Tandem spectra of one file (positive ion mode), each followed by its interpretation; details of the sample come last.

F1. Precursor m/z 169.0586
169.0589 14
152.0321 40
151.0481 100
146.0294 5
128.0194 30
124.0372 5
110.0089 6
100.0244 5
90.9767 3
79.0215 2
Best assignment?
Likely Glutamine, NC(=O)CCC(N)C(=O)O (C5H10N2O3, [M+Na]+). (p = 0.89). Elutes at 38 s.
Annotated peaks: 169.0589 precursor; 152.0321 C5H7NNaO3+ loss of NH3; 151.0481 C5H8N2NaO2+ loss of H2O; 124.0372 C4H7NNaO2+ loss of CH3NO
Structure candidates for C5H10N2O3 [M+Na]+, most likely first: Glutamine, NC(=O)CCC(N)C(=O)O, p=0.89; other, p=0.11

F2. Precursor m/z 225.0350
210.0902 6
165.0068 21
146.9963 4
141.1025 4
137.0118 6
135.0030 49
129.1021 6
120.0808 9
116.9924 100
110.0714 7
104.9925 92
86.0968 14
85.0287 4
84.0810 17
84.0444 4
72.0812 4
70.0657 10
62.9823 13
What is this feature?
Losses from the precursor: C6H10O5 to 62.9823. Formula: undetermined. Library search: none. Elutes at 38 s.

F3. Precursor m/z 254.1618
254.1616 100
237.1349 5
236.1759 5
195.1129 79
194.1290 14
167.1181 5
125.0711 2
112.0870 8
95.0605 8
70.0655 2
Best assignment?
[M+H]+ of C11H19N5O2; a weak lead is Verpacamide A, NC(N)=NCCCC1NC(=O)C2CCCN2C1=O or something close to it. (p = 0.59). Elutes at 40 s.
Annotated peaks: 254.1616 precursor; 237.1349 C11H17N4O2+ loss of NH3; 195.1129 C10H15N2O2+ loss of CH5N3; 194.1290 C10H16N3O+ loss of CH4N2O; 167.1181 C9H15N2O+ loss of C2H5N3O; 112.0870 C5H10N3+; 95.0605 C5H7N2+
Structure candidates for C11H19N5O2 [M+H]+, most likely first: Verpacamide A, NC(N)=NCCCC1NC(=O)C2CCCN2C1=O, p=0.59; other, p=0.41

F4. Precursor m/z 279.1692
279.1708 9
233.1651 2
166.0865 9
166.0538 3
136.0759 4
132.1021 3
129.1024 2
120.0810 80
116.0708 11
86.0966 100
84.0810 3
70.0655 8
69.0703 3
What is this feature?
[M+H]+ of C15H22N2O3; probably H-Ile-Phe, CCC(C)C(N)C(=O)NC(Cc1ccccc1)C(=O)O or a near isomer. (p = 0.73). Elutes at 40 s.
Annotated peaks: 279.1708 precursor; 166.0865 C9H12NO2+; 120.0810 C8H10N+; 116.0708 C5H10NO2+; 86.0966 C5H12N+; 70.0655 C4H8N+
Structure candidates for C15H22N2O3 [M+H]+, most likely first: H-Ile-Phe, CCC(C)C(N)C(=O)NC(Cc1ccccc1)C(=O)O, p=0.35; H-Leu-Phe-OH, CC(C)CC(N)C(=O)NC(Cc1ccccc1)C(=O)O, p=0.22; other, p=0.43

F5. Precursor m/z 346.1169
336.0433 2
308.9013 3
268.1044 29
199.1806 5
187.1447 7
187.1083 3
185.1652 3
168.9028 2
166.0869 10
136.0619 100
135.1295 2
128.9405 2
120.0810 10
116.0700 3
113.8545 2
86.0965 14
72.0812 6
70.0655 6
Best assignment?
Small ions: 166.0869 C9H12NO2+, 136.0619 C5H6N5+, 120.0810 C8H10N+, 86.0965 C5H12N+, 72.0812 C4H10N+, 70.0655 C4H8N+. Formula: undetermined. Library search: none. Elutes at 42 s.

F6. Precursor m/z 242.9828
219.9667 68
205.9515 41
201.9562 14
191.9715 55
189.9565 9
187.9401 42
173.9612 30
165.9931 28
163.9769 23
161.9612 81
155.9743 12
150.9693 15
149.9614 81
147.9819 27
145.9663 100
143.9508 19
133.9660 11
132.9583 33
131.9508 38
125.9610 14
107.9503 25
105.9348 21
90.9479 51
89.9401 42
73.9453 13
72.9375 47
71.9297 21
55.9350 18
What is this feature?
Likely inorganic or metal-containing ion. (p = 0.80). Elutes at 52 s.

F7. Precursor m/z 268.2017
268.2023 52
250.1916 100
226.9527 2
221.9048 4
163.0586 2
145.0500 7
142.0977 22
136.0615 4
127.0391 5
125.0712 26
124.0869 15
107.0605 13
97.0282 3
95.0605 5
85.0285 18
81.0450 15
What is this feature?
Tentatively CCCCCCCC(=O)NC(CO)Cc1cnc[nH]1 (C14H25N3O2, [M+H]+). (p = 0.61). Elutes at 215 s.
Annotated peaks: 268.2023 precursor; 250.1916 C14H24N3O+ loss of H2O; 142.0977 C6H12N3O+; 125.0712 C6H9N2O+; 124.0869 C6H10N3+; 107.0605 C6H7N2+; 95.0605 C5H7N2+; 85.0285 C4H5O2+; 81.0450 C4H5N2+
Structure candidates for C14H25N3O2 [M+H]+, most likely first: CCCCCCCC(=O)NC(CO)Cc1cnc[nH]1, p=0.61; other, p=0.39

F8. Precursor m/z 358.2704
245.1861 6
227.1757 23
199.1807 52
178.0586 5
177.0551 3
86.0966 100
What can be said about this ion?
Ion C18H36N3O4+, likely [M+H]+ of C18H35N3O4; structure open. (p = 0.99). Elutes at 273 s.
Annotated peaks: 245.1861 C12H25N2O3+; 227.1757 C12H23N2O2+; 199.1807 C11H23N2O+; 86.0966 C5H12N+
Structure candidates for C18H35N3O4 [M+H]+, most likely first: Leu-leu-leu, CC(C)CC(N)C(=O)NC(CC(C)C)C(=O)NC(CC(C)C)C(=O)O, p=0.15; Ile-Ile-Ile, CCC(C)C(N)C(=O)NC(C(=O)NC(C(=O)O)C(C)CC)C(C)CC, p=0.04; other, p=0.81

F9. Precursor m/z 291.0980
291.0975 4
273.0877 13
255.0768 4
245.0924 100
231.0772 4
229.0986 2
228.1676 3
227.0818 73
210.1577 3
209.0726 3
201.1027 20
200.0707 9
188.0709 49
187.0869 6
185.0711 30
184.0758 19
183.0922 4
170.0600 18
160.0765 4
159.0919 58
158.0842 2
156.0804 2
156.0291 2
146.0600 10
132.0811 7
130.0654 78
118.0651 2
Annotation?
Tentatively Malonyltryptophan, O=C(O)CC(=O)NC(Cc1c[nH]c2ccccc12)C(=O)O (C14H14N2O5, [M+H]+). Likely class: Carboxylic acids and derivatives. (p = 0.68). Elutes at 316 s.
Annotated peaks: 291.0975 precursor; 273.0877 C14H13N2O4+ loss of H2O; 255.0768 C14H11N2O3+ loss of 2 H2O; 245.0924 C13H13N2O3+ loss of CH2O2; 231.0772 C12H11N2O3+ loss of C2H4O2; 227.0818 C13H11N2O2+ loss of CH2O2 + H2O; 201.1027 C12H13N2O+ loss of C2H2O4; 200.0707 C12H10NO2+ loss of C2H5NO3; 188.0709 C11H10NO2+; 187.0869 C11H11N2O+; 185.0711 C11H9N2O+; 184.0758 C12H10NO+; 170.0600 C11H8NO+; 160.0765 C10H10NO+; 159.0919 C10H11N2+; 146.0600 C9H8NO+; 132.0811 C9H10N+; 130.0654 C9H8N+
Structure candidates for C14H14N2O5 [M+H]+, most likely first: Malonyltryptophan, O=C(O)CC(=O)NC(Cc1c[nH]c2ccccc12)C(=O)O, p=0.68; other, p=0.32

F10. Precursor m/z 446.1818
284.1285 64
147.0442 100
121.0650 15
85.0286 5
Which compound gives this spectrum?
[M+H]+ of C23H27NO8; a weak lead is O=C(C=Cc1ccc(OC2OC(CO)C(O)C(O)C2O)cc1)NCCc1ccc(O)cc1 or something close to it. (p = 0.52). Elutes at 326 s.
Annotated peaks: 284.1285 C17H18NO3+; 147.0442 C9H7O2+; 121.0650 C8H9O+; 85.0286 C4H5O2+
Structure candidates for C23H27NO8 [M+H]+, most likely first: O=C(C=Cc1ccc(O)cc1)NCCc1ccc(OC2OC(CO)C(O)C(O)C2O)cc1, p=0.30; O=C(C=Cc1ccc(OC2OC(CO)C(O)C(O)C2O)cc1)NCCc1ccc(O)cc1, p=0.30; other, p=0.40

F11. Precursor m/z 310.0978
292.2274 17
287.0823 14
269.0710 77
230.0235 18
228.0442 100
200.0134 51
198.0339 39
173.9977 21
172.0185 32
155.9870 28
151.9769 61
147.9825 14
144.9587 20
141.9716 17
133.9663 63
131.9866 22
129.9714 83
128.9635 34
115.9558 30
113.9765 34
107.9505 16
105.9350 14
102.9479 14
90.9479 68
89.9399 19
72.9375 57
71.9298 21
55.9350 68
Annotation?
Probably not a sample metabolite as such: iron adduct ion, FeC13H22N2O3+. (p = 0.84). Elutes at 356 s.

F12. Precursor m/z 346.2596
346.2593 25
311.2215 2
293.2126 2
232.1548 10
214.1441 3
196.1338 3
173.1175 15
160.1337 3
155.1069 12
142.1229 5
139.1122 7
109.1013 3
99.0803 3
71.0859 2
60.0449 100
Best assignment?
Formula candidates: C18H36NO5+, score 0.76. Under C18H36NO5+: assigned ions: 232.1548 C11H22NO4+, 173.1175 C9H17O3+, 155.1069 C9H15O2+, 142.1229 C8H16NO+, 139.1122 C9H15O+, 60.0449 C2H6NO+. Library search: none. Elutes at 367 s.

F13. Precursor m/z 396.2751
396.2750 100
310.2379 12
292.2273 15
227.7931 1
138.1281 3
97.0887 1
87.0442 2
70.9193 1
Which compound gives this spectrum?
Best ion formula, uncertain: C22H38NO5+. (p = 0.77). Elutes at 388 s.
Annotated peaks: 396.2750 precursor; 310.2379 C18H32NO3+ loss of C4H6O2; 292.2273 C18H30NO2+; 138.1281 C9H16N+; 87.0442 C4H7O2+

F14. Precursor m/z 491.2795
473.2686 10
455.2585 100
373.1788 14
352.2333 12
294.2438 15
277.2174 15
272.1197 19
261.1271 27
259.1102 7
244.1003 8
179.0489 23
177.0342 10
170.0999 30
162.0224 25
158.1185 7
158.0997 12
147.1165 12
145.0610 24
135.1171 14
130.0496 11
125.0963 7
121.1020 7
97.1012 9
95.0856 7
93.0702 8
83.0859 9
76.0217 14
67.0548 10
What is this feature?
Losses from the precursor: 2 H2O to 455.2585. Small ions: 147.1165 C11H15+, 145.0610 C5H9N2O3+, 135.1171 C10H15+, 130.0496 C5H8NO3+, 125.0963 C8H13O+, 97.1012 C7H13+, 95.0856 C7H11+, 93.0702 C7H9+, 83.0859 C6H11+, 67.0548 C5H7+. Formula: undetermined. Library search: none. Elutes at 409 s.

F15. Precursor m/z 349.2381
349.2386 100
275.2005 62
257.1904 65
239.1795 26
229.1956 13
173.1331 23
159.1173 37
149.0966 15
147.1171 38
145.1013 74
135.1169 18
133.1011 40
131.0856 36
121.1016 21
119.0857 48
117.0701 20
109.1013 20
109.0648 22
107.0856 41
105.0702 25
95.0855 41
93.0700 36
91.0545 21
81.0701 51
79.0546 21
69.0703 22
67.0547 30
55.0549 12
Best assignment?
Best ion formula, uncertain: C21H33O4+. This ion alone may not settle the call. (p = 0.86). Elutes at 438 s.
Annotated peaks: 349.2386 precursor; 275.2005 C18H27O2+ loss of C3H6O2; 257.1904 C18H25O+ loss of C3H8O3; 239.1795 C18H23+; 229.1956 C17H25+; 173.1331 C13H17+; 159.1173 C12H15+; 149.0966 C10H13O+; 147.1171 C11H15+; 145.1013 C11H13+; 135.1169 C10H15+; 133.1011 C10H13+; 131.0856 C10H11+; 119.0857 C9H11+; 117.0701 C9H9+; 109.1013 C8H13+; 109.0648 C7H9O+; 107.0856 C8H11+; 105.0702 C8H9+; 95.0855 C7H11+; 93.0700 C7H9+; 91.0545 C7H7+; 81.0701 C6H9+; 79.0546 C6H7+; 69.0703 C5H9+; 67.0547 C5H7+; 55.0549 C4H7+

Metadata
Instrument: Q Exactive
Study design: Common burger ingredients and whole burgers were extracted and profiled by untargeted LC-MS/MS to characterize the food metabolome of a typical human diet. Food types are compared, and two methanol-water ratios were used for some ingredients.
Sample metadata: method: reverse phase C18, positive ESI, Q Exactive; material: Tomato; extract: methanol-water 1:1
Project: Burger ingredients common human diet
Keywords: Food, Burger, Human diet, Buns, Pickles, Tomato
